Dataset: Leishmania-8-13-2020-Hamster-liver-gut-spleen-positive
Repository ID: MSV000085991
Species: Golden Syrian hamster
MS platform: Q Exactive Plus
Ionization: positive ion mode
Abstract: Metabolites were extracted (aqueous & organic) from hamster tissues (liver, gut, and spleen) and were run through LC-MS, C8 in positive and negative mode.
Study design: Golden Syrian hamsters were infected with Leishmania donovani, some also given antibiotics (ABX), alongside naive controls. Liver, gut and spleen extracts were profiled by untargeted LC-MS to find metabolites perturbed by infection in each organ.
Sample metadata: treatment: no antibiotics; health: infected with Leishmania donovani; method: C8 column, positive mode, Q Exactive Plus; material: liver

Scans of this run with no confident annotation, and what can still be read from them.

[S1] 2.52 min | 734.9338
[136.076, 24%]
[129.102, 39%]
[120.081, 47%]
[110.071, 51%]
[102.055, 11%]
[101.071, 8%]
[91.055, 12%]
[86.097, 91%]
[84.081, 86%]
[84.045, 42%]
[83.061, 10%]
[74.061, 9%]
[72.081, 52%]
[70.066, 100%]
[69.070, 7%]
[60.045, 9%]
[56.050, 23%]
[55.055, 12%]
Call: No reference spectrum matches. No formula scored well. Fragments with one fitting formula: 120.081 C8H10N+, 110.071 C5H8N3+, 102.055 C4H8NO2+, 101.071 C4H9N2O+, 91.055 C7H7+, 86.097 C5H12N+, 84.081 C5H10N+, 84.045 C4H6NO+, 83.061 C4H7N2+, 74.061 C3H8NO+, 72.081 C4H10N+, 70.066 C4H8N+, 69.070 C5H9+, 60.045 C2H6NO+, 56.050 C3H6N+, 55.055 C4H7+. Possible markers: 120.081 (phenylalanine immonium), 110.071 (histidine immonium), 86.097 (leucine or isoleucine immonium).

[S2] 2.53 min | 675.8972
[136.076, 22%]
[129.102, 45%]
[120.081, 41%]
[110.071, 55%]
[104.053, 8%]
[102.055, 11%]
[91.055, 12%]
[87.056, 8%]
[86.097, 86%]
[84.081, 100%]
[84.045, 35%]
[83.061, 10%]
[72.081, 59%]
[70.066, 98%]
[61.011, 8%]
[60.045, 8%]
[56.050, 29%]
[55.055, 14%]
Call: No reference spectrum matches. No formula scored well. Fragments with one fitting formula: 120.081 C8H10N+, 110.071 C5H8N3+, 102.055 C4H8NO2+, 91.055 C7H7+, 87.056 C3H7N2O+, 86.097 C5H12N+, 84.081 C5H10N+, 84.045 C4H6NO+, 83.061 C4H7N2+, 72.081 C4H10N+, 70.066 C4H8N+, 60.045 C2H6NO+, 56.050 C3H6N+, 55.055 C4H7+. Possible markers: 120.081 (phenylalanine immonium), 110.071 (histidine immonium), 86.097 (leucine or isoleucine immonium).

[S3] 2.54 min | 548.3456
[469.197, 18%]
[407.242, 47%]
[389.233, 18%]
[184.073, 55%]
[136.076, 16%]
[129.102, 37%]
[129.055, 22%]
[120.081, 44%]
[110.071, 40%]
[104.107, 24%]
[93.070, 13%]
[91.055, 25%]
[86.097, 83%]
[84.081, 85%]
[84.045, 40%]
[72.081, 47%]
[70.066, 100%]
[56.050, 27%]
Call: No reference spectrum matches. No formula scored well. Fragments with one fitting formula: 120.081 C8H10N+, 110.071 C5H8N3+, 104.107 C5H14NO+, 93.070 C7H9+, 91.055 C7H7+, 86.097 C5H12N+, 84.081 C5H10N+, 84.045 C4H6NO+, 72.081 C4H10N+, 70.066 C4H8N+, 56.050 C3H6N+. Possible markers: 120.081 (phenylalanine immonium), 110.071 (histidine immonium), 104.107 (choline).
